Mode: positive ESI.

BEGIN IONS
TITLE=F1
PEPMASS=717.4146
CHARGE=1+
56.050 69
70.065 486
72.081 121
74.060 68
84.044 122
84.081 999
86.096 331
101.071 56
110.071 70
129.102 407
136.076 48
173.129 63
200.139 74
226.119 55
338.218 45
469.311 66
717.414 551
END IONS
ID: Low-mass fragments fit 173.129 C8H17N2O2+, 129.102 C6H13N2O+, 110.071 C5H8N3+, 101.071 C4H9N2O+, 86.096 C5H12N+, 84.081 C5H10N+, 84.044 C4H6NO+, 74.060 C3H8NO+, 72.081 C4H10N+, 70.065 C4H8N+, 56.050 C3H6N+. Candidate ion formulas, none certain: C31H57N8O11+ (score 0.13, explains 100%). Retention time: 3.4 min.

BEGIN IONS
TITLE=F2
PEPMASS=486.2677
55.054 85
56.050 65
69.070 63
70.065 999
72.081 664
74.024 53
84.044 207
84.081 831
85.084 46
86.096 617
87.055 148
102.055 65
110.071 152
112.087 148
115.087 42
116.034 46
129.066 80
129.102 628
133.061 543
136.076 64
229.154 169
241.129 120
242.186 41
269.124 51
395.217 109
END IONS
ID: Ion formula probably C20H36N7O7+. This ion alone may not settle the call. Estimated probability 0.68. Retention time: 3.4 min.
Fragment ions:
- m/z 55.054 C4H7+
- m/z 56.050 C3H6N+
- m/z 69.070 C5H9+
- m/z 70.065 C4H8N+
- m/z 72.081 C4H10N+
- m/z 74.024 C2H4NO2+
- m/z 84.044 C4H6NO+
- m/z 84.081 C5H10N+
- m/z 86.096 C5H12N+
- m/z 87.055 C3H7N2O+
- m/z 102.055 C4H8NO2+
- m/z 110.071 C5H8N3+
- m/z 112.087 C5H10N3+
- m/z 115.087 C5H11N2O+
- m/z 116.034 C4H6NO3+
- m/z 129.066 C5H9N2O2+
- m/z 129.102 C6H13N2O+
- m/z 133.061 C4H9N2O3+
- m/z 136.076 C8H10NO+
- m/z 229.154 C11H21N2O3+
- m/z 241.129 C10H17N4O3+
- m/z 242.186 C12H24N3O2+
- m/z 269.124 C11H17N4O4+
- m/z 395.217 C18H29N5O5+•

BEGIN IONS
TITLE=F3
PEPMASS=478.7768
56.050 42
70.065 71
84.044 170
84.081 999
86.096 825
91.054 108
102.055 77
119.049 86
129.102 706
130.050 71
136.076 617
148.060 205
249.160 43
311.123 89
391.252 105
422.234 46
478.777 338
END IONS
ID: Low-mass fragments fit 148.060 C5H10NO4+, 136.076 C8H10NO+, 130.050 C5H8NO3+, 129.102 C6H13N2O+, 102.055 C4H8NO2+, 91.054 C7H7+, 86.096 C5H12N+, 84.081 C5H10N+, 84.044 C4H6NO+, 70.065 C4H8N+. Retention time: 3.4 min.

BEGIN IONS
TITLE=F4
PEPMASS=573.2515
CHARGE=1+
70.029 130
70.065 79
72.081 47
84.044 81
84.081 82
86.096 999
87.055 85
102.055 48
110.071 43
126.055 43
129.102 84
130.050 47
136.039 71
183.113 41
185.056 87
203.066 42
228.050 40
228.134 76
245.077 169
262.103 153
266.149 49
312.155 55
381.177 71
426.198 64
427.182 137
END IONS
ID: C23H37N6O11+; most likely C23H36N6O11 as [M+H]+. No structure assigned. Estimated probability 0.84. Retention time: 3.4 min.
Fragment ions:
- m/z 70.029 C3H4NO+
- m/z 70.065 C4H8N+
- m/z 72.081 C4H10N+
- m/z 84.044 C4H6NO+
- m/z 84.081 C5H10N+
- m/z 86.096 C5H12N+
- m/z 87.055 C3H7N2O+
- m/z 102.055 C4H8NO2+
- m/z 110.071 C5H8N3+
- m/z 126.055 C6H8NO2+
- m/z 129.102 C6H13N2O+
- m/z 130.050 C5H8NO3+
- m/z 136.039 C7H6NO2+
- m/z 183.113 C9H15N2O2+
- m/z 185.056 C7H9N2O4+
- m/z 203.066 C7H11N2O5+
- m/z 228.050 C9H10NO6+
- m/z 228.134 C10H18N3O3+
- m/z 245.077 C9H13N2O6+
- m/z 262.103 C9H16N3O6+
- m/z 266.149 C13H20N3O3+
- m/z 312.155 C14H22N3O5+
- m/z 427.182 C18H27N4O8+

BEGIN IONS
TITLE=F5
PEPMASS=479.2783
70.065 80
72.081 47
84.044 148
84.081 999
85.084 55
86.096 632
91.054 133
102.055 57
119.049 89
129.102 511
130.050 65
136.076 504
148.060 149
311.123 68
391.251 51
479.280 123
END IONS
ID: Low-mass fragments fit 148.060 C5H10NO4+, 136.076 C8H10NO+, 130.050 C5H8NO3+, 129.102 C6H13N2O+, 102.055 C4H8NO2+, 91.054 C7H7+, 86.096 C5H12N+, 84.081 C5H10N+, 84.044 C4H6NO+, 70.065 C4H8N+. Retention time: 3.4 min.

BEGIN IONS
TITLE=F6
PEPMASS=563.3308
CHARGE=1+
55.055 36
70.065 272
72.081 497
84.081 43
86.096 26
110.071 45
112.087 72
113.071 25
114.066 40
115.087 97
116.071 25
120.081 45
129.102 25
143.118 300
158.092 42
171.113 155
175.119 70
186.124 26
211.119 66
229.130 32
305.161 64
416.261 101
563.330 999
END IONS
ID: Ion formula probably C26H43N8O6+. This ion alone may not settle the call. Estimated probability 0.74. Retention time: 3.5 min.
Fragment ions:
- m/z 55.055 C4H7+
- m/z 70.065 C4H8N+
- m/z 72.081 C4H10N+
- m/z 84.081 C5H10N+
- m/z 86.096 C5H12N+
- m/z 110.071 C5H8N3+
- m/z 112.087 C5H10N3+
- m/z 113.071 C5H9N2O+
- m/z 114.066 C4H8N3O+
- m/z 115.087 C5H11N2O+
- m/z 116.071 C5H10NO2+
- m/z 120.081 C8H10N+
- m/z 129.102 C6H13N2O+
- m/z 143.118 C7H15N2O+
- m/z 158.092 C6H12N3O2+
- m/z 171.113 C8H15N2O2+
- m/z 175.119 C6H15N4O2+
- m/z 186.124 C8H16N3O2+
- m/z 211.119 C9H15N4O2+
- m/z 229.130 C9H17N4O3+
- m/z 305.161 C15H21N4O3+
- m/z 416.261 C17H34N7O5+
- m/z 563.330 C26H43N8O6+ precursor

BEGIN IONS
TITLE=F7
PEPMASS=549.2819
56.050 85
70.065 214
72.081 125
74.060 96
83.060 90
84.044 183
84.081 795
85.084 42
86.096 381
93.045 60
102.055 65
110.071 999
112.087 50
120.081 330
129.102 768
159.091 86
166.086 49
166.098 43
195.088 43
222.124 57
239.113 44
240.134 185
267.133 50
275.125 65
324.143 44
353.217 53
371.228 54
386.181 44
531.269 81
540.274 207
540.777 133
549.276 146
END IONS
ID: Low-mass fragments fit 159.091 C10H11N2+, 129.102 C6H13N2O+, 120.081 C8H10N+, 110.071 C5H8N3+, 102.055 C4H8NO2+, 93.045 C5H5N2+, 86.096 C5H12N+, 84.081 C5H10N+, 84.044 C4H6NO+, 83.060 C4H7N2+, 74.060 C3H8NO+, 72.081 C4H10N+, 70.065 C4H8N+, 56.050 C3H6N+. Candidate ion formulas, none certain: C29H37N6O5+ (score 0.27, explains 88%). Retention time: 3.5 min.

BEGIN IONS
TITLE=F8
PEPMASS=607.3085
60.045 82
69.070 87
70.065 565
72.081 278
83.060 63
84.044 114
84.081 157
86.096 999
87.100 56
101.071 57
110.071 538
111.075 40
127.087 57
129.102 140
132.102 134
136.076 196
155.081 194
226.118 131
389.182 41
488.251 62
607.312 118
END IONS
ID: Low-mass fragments fit 155.081 C7H11N2O2+, 136.076 C8H10NO+, 132.102 C6H14NO2+, 129.102 C6H13N2O+, 127.087 C6H11N2O+, 110.071 C5H8N3+, 101.071 C4H9N2O+, 86.096 C5H12N+, 84.081 C5H10N+, 84.044 C4H6NO+, 83.060 C4H7N2+, 72.081 C4H10N+, 70.065 C4H8N+, 69.070 C5H9+, 60.045 C2H6NO+. Candidate ion formulas, none certain: C28H43N6O9+ (score 0.16, explains 95%). Retention time: 3.5 min.

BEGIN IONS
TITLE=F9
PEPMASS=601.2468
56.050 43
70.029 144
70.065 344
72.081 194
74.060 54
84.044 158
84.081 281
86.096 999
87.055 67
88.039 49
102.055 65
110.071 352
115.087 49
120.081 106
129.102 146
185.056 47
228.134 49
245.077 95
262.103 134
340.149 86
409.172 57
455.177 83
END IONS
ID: C24H37N6O12+; most likely C24H36N6O12 as [M+H]+. No structure assigned. A better scan would help confirm this. Estimated probability 0.83. Retention time: 3.5 min.
Structure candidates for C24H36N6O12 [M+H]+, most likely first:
- CC(C)CC(NC(=O)C(CC(=O)O)NC(=O)C1CCC(=O)N1)C(=O)NC(CC(N)=O)C(=O)NC(CCC(=O)O)C(=O)O (in silico) (0.13)
- something else (0.87)
Fragment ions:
- m/z 56.050 C3H6N+
- m/z 70.029 C3H4NO+
- m/z 70.065 C4H8N+
- m/z 72.081 C4H10N+
- m/z 74.060 C3H8NO+
- m/z 84.044 C4H6NO+
- m/z 84.081 C5H10N+
- m/z 86.096 C5H12N+
- m/z 87.055 C3H7N2O+
- m/z 88.039 C3H6NO2+
- m/z 102.055 C4H8NO2+
- m/z 110.071 C5H8N3+
- m/z 115.087 C5H11N2O+
- m/z 120.081 C8H10N+
- m/z 129.102 C6H13N2O+
- m/z 185.056 C7H9N2O4+
- m/z 228.134 C10H18N3O3+
- m/z 245.077 C9H13N2O6+
- m/z 262.103 C9H16N3O6+
- m/z 409.172 C18H25N4O7+
- m/z 455.177 C19H27N4O9+

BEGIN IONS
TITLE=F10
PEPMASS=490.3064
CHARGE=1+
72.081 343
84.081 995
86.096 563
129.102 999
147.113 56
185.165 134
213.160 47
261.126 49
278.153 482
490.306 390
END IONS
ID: C22H44N5O5S+; most likely C22H43N5O5S as [M+H]+. No structure assigned. Estimated probability 0.77. Retention time: 3.5 min.
Fragment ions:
- m/z 72.081 C4H10N+
- m/z 84.081 C5H10N+
- m/z 86.096 C5H12N+
- m/z 129.102 C6H13N2O+
- m/z 147.113 C6H15N2O2+
- m/z 185.165 C10H21N2O+
- m/z 213.160 C11H21N2O2+
- m/z 261.126 C11H21N2O3S+
- m/z 278.153 C11H24N3O3S+
- m/z 490.306 C22H44N5O5S+ precursor

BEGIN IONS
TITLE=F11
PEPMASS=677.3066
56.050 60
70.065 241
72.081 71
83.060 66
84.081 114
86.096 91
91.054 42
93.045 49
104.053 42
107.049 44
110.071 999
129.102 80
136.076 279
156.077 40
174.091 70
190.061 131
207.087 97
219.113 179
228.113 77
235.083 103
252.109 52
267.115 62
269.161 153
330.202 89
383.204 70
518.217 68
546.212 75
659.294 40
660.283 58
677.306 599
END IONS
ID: Low-mass fragments fit 136.076 C8H10NO+, 129.102 C6H13N2O+, 110.071 C5H8N3+, 86.096 C5H12N+, 84.081 C5H10N+, 83.060 C4H7N2+, 72.081 C4H10N+, 70.065 C4H8N+, 56.050 C3H6N+. Candidate ion formulas, none certain: C32H46ClN6O8+ (score 0.17, explains 100%). Retention time: 3.5 min.

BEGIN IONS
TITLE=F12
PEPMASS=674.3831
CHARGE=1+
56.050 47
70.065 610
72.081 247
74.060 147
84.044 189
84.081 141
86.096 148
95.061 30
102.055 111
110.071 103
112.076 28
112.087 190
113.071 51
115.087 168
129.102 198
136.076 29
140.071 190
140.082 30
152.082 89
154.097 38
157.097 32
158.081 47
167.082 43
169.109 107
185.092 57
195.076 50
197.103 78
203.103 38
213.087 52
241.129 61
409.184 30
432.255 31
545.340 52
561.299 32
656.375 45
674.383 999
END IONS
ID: Low-mass fragments fit 169.109 C7H13N4O+, 167.082 C8H11N2O2+, 158.081 C7H12NO3+, 157.097 C7H13N2O2+, 154.097 C7H12N3O+, 152.082 C7H10N3O+, 140.071 C7H10NO2+, 129.102 C6H13N2O+, 115.087 C5H11N2O+, 113.071 C5H9N2O+, 112.087 C5H10N3+, 110.071 C5H8N3+, 102.055 C4H8NO2+, 86.096 C5H12N+, 84.081 C5H10N+, 84.044 C4H6NO+, 74.060 C3H8NO+, 72.081 C4H10N+, 70.065 C4H8N+, 56.050 C3H6N+. Candidate ion formulas, none certain: C27H56N5O14+ (score 0.37, explains 100%). Retention time: 3.5 min.

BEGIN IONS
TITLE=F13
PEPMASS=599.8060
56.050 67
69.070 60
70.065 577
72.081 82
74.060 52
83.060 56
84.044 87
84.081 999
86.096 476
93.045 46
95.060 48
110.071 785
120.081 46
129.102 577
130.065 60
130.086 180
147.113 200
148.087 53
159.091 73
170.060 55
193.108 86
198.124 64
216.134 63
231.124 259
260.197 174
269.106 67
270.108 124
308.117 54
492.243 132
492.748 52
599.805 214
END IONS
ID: Low-mass fragments fit 159.091 C10H11N2+, 148.087 C8H10N3+, 147.113 C6H15N2O2+, 130.086 C6H12NO2+, 130.065 C9H8N+, 129.102 C6H13N2O+, 110.071 C5H8N3+, 86.096 C5H12N+, 84.081 C5H10N+, 84.044 C4H6NO+, 83.060 C4H7N2+, 74.060 C3H8NO+, 72.081 C4H10N+, 70.065 C4H8N+, 69.070 C5H9+, 56.050 C3H6N+. Retention time: 3.5 min.

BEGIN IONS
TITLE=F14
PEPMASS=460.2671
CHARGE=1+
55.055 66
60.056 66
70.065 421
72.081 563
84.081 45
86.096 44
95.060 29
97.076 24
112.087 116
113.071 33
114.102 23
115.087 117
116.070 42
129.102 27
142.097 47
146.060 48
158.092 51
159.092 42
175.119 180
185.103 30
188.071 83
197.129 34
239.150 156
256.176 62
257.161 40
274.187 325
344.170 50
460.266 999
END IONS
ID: Ion formula probably C22H34N7O4+. Estimated probability 0.59. Retention time: 3.5 min.
Structure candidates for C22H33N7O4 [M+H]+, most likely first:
- CC(C)C(N)C(=O)NC(Cc1c[nH]c2ccccc12)C(=O)NC(CCCN=C(N)N)C(=O)O (0.20)
- tryptophylvalylarginine, CC(C)C(NC(=O)C(N)Cc1c[nH]c2ccccc12)C(=O)NC(CCCN=C(N)N)C(=O)O (0.12)
- CC(C)C(N)C(=O)NC(CCCN=C(N)N)C(=O)NC(Cc1c[nH]c2ccccc12)C(=O)O (0.08)
- CC(C)C(NC(=O)C(N)CCCN=C(N)N)C(=O)NC(Cc1c[nH]c2ccccc12)C(=O)O (0.05)
- something else (0.55)
Fragment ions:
- m/z 55.055 C4H7+
- m/z 70.065 C4H8N+
- m/z 72.081 C4H10N+
- m/z 84.081 C5H10N+
- m/z 86.096 C5H12N+
- m/z 95.060 C5H7N2+
- m/z 97.076 C5H9N2+
- m/z 112.087 C5H10N3+
- m/z 113.071 C5H9N2O+
- m/z 114.102 C5H12N3+
- m/z 115.087 C5H11N2O+
- m/z 116.070 C5H10NO2+
- m/z 129.102 C6H13N2O+
- m/z 142.097 C6H12N3O+
- m/z 146.060 C9H8NO+
- m/z 158.092 C6H12N3O2+
- m/z 159.092 C10H11N2+
- m/z 175.119 C6H15N4O2+
- m/z 185.103 C7H13N4O2+
- m/z 188.071 C11H10NO2+
- m/z 197.129 C10H17N2O2+
- m/z 239.150 C11H19N4O2+
- m/z 256.176 C11H22N5O2+
- m/z 257.161 C11H21N4O3+
- m/z 274.187 C11H24N5O3+
- m/z 460.266 C22H34N7O4+ precursor

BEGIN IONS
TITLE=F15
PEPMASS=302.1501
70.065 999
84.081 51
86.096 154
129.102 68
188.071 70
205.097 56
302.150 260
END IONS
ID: Tentatively prolyltryptophan, O=C(O)C(Cc1c[nH]c2ccccc12)NC(=O)C1CCCN1 or a related isomer (C16H19N3O3, [M+H]+). Estimated probability 0.68. Retention time: 3.5 min.
Structure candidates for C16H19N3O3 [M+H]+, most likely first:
- prolyltryptophan, O=C(O)C(Cc1c[nH]c2ccccc12)NC(=O)C1CCCN1 (0.68)
- something else (0.32)
Fragment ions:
- m/z 70.065 C4H8N+
- m/z 84.081 C5H10N+
- m/z 86.096 C5H12N+
- m/z 129.102 C6H13N2O+
- m/z 188.071 C11H10NO2+
- m/z 205.097 C11H13N2O2+
- m/z 302.150 C16H20N3O3+ precursor

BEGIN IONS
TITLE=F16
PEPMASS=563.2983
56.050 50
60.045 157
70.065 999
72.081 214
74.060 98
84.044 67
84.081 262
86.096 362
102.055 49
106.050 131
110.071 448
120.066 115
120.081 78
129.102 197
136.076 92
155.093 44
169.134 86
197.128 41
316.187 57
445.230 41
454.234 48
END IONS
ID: Low-mass fragments fit 169.134 C9H17N2O+, 136.076 C8H10NO+, 129.102 C6H13N2O+, 120.081 C8H10N+, 120.066 C4H10NO3+, 110.071 C5H8N3+, 106.050 C3H8NO3+, 86.096 C5H12N+, 84.081 C5H10N+, 84.044 C4H6NO+, 74.060 C3H8NO+, 72.081 C4H10N+, 70.065 C4H8N+, 60.045 C2H6NO+, 56.050 C3H6N+. Candidate ion formulas, none certain: C30H39N6O5+ (score 0.16, explains 100%). Retention time: 3.5 min.

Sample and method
Source: Homo sapiens
Acquired on: Q Exactive
This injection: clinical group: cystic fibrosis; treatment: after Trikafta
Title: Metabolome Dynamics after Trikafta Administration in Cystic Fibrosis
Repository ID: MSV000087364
